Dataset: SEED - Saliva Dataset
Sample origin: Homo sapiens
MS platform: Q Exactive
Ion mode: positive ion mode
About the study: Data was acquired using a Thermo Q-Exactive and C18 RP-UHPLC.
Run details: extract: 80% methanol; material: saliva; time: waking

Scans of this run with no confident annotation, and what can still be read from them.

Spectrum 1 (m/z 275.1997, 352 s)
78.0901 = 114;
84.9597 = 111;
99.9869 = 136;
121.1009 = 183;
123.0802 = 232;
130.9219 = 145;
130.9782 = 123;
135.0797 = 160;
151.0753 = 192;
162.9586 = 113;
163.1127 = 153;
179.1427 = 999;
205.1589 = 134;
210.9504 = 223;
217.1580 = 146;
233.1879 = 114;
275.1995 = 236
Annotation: Ion formula probably C18H27O2+.
Assigned peaks: 121.1009 C9H13+ | 123.0802 C8H11O+ | 135.0797 C9H11O+ | 151.0753 C9H11O2+ | 179.1427 C12H19O+ (C6H8O lost) | 205.1589 C14H21O+ (C4H6O lost) | 217.1580 C15H21O+ (C3H6O lost) | 275.1995 C18H27O2+ (precursor)

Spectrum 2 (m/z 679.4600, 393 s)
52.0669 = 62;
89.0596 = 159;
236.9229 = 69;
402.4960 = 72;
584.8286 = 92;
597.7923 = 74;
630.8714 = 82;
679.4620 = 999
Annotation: Ion formula C33H68NaO12+; adduct and structure open. Another ion of the same compound would help confirm this.

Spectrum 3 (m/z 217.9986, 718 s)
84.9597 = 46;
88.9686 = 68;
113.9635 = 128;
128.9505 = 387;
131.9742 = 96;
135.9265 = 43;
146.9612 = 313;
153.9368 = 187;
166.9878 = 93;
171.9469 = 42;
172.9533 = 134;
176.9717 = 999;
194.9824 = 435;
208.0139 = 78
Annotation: Likely inorganic or metal-containing ion.

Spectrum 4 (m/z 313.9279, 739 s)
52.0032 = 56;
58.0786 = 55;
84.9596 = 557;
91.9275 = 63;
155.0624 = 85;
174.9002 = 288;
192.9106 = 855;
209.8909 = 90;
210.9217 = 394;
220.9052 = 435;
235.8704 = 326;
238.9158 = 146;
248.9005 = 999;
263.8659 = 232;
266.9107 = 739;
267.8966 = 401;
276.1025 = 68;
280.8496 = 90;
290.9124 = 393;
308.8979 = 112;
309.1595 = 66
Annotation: Likely inorganic or metal-containing ion.
